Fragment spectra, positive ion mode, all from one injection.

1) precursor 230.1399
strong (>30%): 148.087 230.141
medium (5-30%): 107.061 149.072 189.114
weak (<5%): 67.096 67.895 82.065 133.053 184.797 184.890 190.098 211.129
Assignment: Ion formula probably C12H16N5+. Retention 319 s.
Peak formulas, by exact mass: 82.065: C5H8N+; 107.061: C6H7N2+; 148.087: C8H10N3+ (loss of C4H6N2); 189.114: C10H13N4+ (loss of C2H3N); 230.141: precursor

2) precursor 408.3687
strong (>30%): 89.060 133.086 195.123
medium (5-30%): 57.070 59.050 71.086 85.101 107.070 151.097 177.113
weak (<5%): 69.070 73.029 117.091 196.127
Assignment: Tentatively 2-[2-[2-(2-tetradecoxyethoxy)ethoxy]ethoxy]ethanol, CCCCCCCCCCCCCCOCCOCCOCCOCCO or a related isomer (C22H46O5, [M+NH4]+). Class: Organooxygen compounds. Retention 324 s.
Ranked candidates for C22H46O5 [M+NH4]+: 2-[2-[2-(2-tetradecoxyethoxy)ethoxy]ethoxy]ethanol, CCCCCCCCCCCCCCOCCOCCOCCOCCO: 0.63; not listed: 0.37
Peak formulas, by exact mass: 57.070: C4H9+; 59.050: C3H7O+; 71.086: C5H11+; 85.101: C6H13+; 107.070: C4H11O3+; 151.097: C6H15O4+; 195.123: C8H19O5+

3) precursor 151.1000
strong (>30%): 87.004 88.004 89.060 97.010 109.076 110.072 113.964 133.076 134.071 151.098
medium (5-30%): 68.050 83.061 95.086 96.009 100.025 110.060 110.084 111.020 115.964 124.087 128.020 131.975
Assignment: Small ions: 95.086 C7H11+, 83.061 C4H7N2+, 68.050 C4H6N+. Retention 324 s.

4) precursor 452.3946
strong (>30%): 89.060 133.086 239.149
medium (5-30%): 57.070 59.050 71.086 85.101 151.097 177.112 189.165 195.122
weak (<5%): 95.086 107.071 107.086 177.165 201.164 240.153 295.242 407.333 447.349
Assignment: Likely CCCCCCCCCCCCCCOCCOCCOCCOCCOCCO or a close isomer (C24H50O6, [M+NH4]+). Retention 323 s.
Ranked candidates for C24H50O6 [M+NH4]+: CCCCCCCCCCCCCCOCCOCCOCCOCCOCCO: 0.73; not listed: 0.27
Peak formulas, by exact mass: 57.070: C4H9+; 59.050: C3H7O+; 71.086: C5H11+; 85.101: C6H13+; 95.086: C7H11+; 151.097: C6H15O4+; 189.165: C14H21+; 195.122: C8H19O5+; 239.149: C10H23O6+

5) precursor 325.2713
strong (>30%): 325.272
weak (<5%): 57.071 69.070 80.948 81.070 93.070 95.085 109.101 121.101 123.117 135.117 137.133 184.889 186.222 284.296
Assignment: C18H38NaO3+; most likely C18H38O3 as [M+Na]+. No structure assigned. Another ion of the same compound would help confirm this. Retention 324 s.
Peak formulas, by exact mass: 57.071: C4H9+; 69.070: C5H9+; 81.070: C6H9+; 93.070: C7H9+; 95.085: C7H11+; 109.101: C8H13+; 121.101: C9H13+; 123.117: C9H15+; 135.117: C10H15+; 137.133: C10H17+; 325.272: precursor

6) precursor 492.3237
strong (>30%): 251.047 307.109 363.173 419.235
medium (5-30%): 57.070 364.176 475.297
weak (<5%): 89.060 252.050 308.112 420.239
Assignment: Tentatively bis(2,4-ditert-butylphenyl) hydrogen phosphate, CC(C)(C)c1ccc(OP(=O)(O)Oc2ccc(C(C)(C)C)cc2C(C)(C)C)c(C(C)(C)C)c1 (C28H43O4P, [M+NH4]+). Class: Organic phosphoric acids and derivatives. Retention 325 s.
Ranked candidates for C28H43O4P [M+NH4]+: bis(2,4-ditert-butylphenyl) hydrogen phosphate, CC(C)(C)c1ccc(OP(=O)(O)Oc2ccc(C(C)(C)C)cc2C(C)(C)C)c(C(C)(C)C)c1: 0.64; bis(2,6-ditert-butylphenyl) hydrogen phosphate, CC(C)(C)c1cccc(C(C)(C)C)c1OP(=O)(O)Oc1c(C(C)(C)C)cccc1C(C)(C)C: 0.04; bis(3,5-ditert-butylphenyl) hydrogen phosphate, CC(C)(C)c1cc(OP(=O)(O)Oc2cc(C(C)(C)C)cc(C(C)(C)C)c2)cc(C(C)(C)C)c1: 0.03; not listed: 0.29
Peak formulas, by exact mass: 57.070: C4H9+; 251.047: C12H12O4P+; 307.109: C16H20O4P+; 363.173: C20H28O4P+; 419.235: C24H36O4P+ (loss of C4H11N); 475.297: C28H44O4P+ (loss of NH3)

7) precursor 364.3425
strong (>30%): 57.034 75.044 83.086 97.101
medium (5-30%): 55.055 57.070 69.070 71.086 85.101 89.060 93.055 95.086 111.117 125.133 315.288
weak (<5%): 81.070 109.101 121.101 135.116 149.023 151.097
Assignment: Tentatively 1-O-(2R-methoxy-hexadecyl)-glycerol, CCCCCCCCCCCCCCC(COCC(O)CO)OC or a related isomer (C20H42O4, [M+NH4]+). Retention 320 s.
Ranked candidates for C20H42O4 [M+NH4]+: 1-O-(2R-methoxy-hexadecyl)-glycerol, CCCCCCCCCCCCCCC(COCC(O)CO)OC: 0.52; 3-(1-methoxyhexadecoxy)propane-1,2-diol, CCCCCCCCCCCCCCCC(OC)OCC(O)CO: 0.06; not listed: 0.42
Peak formulas, by exact mass: 55.055: C4H7+; 57.034: C3H5O+; 57.070: C4H9+; 69.070: C5H9+; 71.086: C5H11+; 75.044: C3H7O2+; 83.086: C6H11+; 85.101: C6H13+; 93.055: C3H9O3+; 95.086: C7H11+; 97.101: C7H13+; 111.117: C8H15+; 125.133: C9H17+

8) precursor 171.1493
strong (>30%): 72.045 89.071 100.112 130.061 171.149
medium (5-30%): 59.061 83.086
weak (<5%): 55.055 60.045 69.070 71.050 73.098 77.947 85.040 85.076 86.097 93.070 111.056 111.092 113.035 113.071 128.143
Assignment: C9H19N2O+; most likely C9H18N2O as [M+H]+. No structure assigned. Retention 322 s.
Peak formulas, by exact mass: 59.061: C2H7N2+; 72.045: C3H6NO+ (loss of C6H13N); 83.086: C6H11+ (loss of C3H8N2O); 89.071: C3H9N2O+ (loss of C6H10); 100.112: C6H14N+ (loss of C3H5NO); 171.149: precursor

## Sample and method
Source given for the study: environmental samples
MS platform: Q Exactive
Preparation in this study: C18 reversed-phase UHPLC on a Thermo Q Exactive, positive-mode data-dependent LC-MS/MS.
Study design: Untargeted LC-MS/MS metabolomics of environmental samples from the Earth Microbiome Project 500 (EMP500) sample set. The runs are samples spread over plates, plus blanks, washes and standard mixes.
Sample metadata: method: C18 reversed-phase UHPLC, Q Exactive, positive mode
Title: EMP 500 Metabolomics
